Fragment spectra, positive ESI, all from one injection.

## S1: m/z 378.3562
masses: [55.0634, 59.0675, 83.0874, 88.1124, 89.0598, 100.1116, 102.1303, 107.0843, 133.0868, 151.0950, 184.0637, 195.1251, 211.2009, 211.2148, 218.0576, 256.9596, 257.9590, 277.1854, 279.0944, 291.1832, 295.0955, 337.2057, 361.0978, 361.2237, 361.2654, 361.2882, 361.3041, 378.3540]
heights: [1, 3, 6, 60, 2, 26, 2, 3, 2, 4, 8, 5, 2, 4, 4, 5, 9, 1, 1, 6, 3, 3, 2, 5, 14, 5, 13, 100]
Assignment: Low-mass fragments fit 100.1116 C6H14N+, 88.1124 C5H14N+. Formula: undetermined. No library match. Elutes at 1.3 min.

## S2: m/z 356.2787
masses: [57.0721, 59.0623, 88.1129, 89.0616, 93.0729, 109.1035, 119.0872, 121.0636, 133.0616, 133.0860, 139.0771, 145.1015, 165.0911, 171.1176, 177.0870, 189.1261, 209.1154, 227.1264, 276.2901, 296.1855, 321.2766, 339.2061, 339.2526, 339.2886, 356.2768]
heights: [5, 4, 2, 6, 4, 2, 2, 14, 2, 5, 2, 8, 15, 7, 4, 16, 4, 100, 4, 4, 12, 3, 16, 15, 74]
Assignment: The ion is C20H38NO4+. A better scan would help confirm this. (p = 0.91). Elutes at 1.3 min.
Peak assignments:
  145.1015: C11H13+
  165.0911: C10H13O2+
  171.1176: C13H15+
  227.1264: C12H19O4+
  339.2526: C20H35O4+ (loss of NH3)
  356.2768: C20H38NO4+ (precursor)

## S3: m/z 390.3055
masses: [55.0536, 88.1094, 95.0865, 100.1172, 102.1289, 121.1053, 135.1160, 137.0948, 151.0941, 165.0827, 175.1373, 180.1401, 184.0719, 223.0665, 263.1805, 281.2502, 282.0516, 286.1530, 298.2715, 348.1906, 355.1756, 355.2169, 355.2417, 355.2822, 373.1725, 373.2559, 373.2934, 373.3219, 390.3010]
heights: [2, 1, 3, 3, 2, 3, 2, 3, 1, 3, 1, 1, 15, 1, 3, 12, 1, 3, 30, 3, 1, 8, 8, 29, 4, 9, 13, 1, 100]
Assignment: Low-mass fragments fit 95.0865 C7H11+, 55.0536 C4H7+. Formula: undetermined. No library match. Elutes at 1.3 min.

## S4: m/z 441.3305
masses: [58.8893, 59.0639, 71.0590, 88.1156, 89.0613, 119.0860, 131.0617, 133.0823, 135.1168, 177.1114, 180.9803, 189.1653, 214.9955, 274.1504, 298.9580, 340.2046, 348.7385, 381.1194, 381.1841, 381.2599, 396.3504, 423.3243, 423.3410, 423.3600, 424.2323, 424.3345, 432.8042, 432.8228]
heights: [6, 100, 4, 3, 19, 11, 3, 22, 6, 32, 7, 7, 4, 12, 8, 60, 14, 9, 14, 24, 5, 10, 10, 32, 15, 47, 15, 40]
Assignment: Low-mass fragments fit 135.1168 C10H15+, 119.0860 C9H11+. Formula: undetermined. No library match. Elutes at 1.3 min.

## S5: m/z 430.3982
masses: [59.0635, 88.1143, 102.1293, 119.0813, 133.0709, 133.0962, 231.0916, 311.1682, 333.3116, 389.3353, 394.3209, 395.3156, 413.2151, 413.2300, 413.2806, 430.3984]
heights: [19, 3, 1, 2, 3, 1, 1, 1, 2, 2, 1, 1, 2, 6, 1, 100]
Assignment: Low-mass fragments fit 133.0962 C5H13N2O2+, 119.0813 C4H11N2O2+. Formula: undetermined. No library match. Elutes at 1.4 min.

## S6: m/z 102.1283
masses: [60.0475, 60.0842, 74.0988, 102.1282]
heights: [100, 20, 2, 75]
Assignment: Best ion formula, uncertain: C6H16N+. Elutes at 1.4 min.

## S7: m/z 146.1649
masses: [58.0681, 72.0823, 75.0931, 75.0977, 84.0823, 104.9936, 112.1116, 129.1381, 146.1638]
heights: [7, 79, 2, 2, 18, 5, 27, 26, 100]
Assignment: The ion is C7H20N3+. A better scan would help confirm this. Elutes at 1.4 min.

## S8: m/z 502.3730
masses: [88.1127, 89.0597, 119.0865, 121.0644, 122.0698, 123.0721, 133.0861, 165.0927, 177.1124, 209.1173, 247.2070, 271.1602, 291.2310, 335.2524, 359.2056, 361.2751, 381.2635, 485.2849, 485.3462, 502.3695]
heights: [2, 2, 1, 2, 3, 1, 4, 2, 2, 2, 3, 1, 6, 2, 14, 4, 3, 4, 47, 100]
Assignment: Neutral losses: NH3 to 485.3462. Formula: undetermined. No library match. Elutes at 1.5 min.

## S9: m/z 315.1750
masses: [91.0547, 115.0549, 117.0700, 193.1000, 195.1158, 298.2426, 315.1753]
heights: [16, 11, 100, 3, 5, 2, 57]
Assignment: Best ion formula, uncertain: C23H23O+. (p = 0.78). Elutes at 1.5 min.
Peak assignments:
  91.0547: C7H7+
  115.0549: C9H7+
  117.0700: C9H9+
  195.1158: C15H15+
  315.1753: C23H23O+ (precursor)

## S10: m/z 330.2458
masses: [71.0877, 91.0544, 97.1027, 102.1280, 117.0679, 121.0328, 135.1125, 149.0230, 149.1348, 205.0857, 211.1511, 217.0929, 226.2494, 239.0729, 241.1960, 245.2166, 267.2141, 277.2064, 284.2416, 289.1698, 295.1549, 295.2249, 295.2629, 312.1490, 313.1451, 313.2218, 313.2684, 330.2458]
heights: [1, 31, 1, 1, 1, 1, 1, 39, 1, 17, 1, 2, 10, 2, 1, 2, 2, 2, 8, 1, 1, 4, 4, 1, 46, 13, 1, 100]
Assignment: Likely formula C18H35NO2S ([M+H]+, ion C18H36NO2S+). Elutes at 1.5 min.

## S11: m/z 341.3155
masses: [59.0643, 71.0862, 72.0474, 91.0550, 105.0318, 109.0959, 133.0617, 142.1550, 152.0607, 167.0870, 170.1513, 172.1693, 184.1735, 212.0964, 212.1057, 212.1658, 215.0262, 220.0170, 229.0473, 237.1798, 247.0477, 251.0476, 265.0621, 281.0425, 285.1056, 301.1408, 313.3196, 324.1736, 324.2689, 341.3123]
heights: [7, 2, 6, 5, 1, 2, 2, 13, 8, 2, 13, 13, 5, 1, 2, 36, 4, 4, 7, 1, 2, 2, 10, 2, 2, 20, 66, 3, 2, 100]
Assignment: Low-mass fragments fit 91.0550 C7H7+. Candidate ion formulas, none certain: C20H41N2O2+, score 0.42. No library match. Elutes at 1.5 min.

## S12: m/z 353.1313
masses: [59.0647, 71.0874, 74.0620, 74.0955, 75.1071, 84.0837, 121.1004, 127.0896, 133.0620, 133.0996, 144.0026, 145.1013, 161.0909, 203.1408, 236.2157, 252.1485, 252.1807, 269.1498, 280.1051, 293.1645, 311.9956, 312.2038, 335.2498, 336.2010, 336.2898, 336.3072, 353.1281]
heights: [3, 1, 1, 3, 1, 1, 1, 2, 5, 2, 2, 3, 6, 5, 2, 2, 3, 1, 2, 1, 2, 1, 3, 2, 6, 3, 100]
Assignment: Low-mass fragments fit 145.1013 C11H13+, 121.1004 C9H13+, 74.0955 C4H12N+. Formula: undetermined. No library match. Elutes at 1.5 min.

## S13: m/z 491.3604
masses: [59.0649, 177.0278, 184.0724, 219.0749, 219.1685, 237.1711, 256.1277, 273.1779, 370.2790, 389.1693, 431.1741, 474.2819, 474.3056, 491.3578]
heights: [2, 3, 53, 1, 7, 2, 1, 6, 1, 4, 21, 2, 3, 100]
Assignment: Likely formula C25H51N2O5P ([M+H]+, ion C25H52N2O5P+). A better scan would help confirm this. (p = 0.71). Elutes at 1.5 min.
Peak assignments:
  184.0724: C5H15NO4P+
  491.3578: C25H52N2O5P+ (precursor)

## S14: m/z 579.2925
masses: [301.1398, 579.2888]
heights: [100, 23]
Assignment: Best ion formula, uncertain: C32H44NaO8+. A better scan would help confirm this. (p = 0.87). Elutes at 1.5 min.
Peak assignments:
  301.1398: C16H22NaO4+
  579.2888: C32H44NaO8+ (precursor)

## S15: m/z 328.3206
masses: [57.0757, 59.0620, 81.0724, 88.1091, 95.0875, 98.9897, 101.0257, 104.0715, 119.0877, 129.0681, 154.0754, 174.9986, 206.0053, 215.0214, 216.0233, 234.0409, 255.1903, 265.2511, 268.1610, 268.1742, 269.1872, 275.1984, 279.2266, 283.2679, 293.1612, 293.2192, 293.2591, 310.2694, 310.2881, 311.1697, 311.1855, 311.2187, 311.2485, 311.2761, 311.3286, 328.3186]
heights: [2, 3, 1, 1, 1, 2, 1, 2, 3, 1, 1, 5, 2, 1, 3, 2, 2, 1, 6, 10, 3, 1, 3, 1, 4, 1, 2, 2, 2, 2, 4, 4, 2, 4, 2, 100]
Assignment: Best ion formula, uncertain: C20H42NO2+. Elutes at 1.5 min.

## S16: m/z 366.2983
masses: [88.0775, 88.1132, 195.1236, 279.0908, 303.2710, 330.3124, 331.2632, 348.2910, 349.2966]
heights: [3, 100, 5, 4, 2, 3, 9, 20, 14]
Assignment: Best ion formula, uncertain: C22H40NO3+. This ion alone may not settle the call. Elutes at 1.5 min.

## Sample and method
Sample origin: Homo sapiens
Time: 24 hours
Material: cells
Treatment: BSA-oleic acid
Genotype: TM6SF2 wild type overexpression
Method: positive mode QTOF
Dose: 200 uM
Medium: delipidated serum DMEM
Strain: HuH-7_Lok
Dataset: Metabolomics Workbench ST000680 - GNPS - Functional genomics study on Non Alcoholic fatty liver disease (NAFLD) - part III
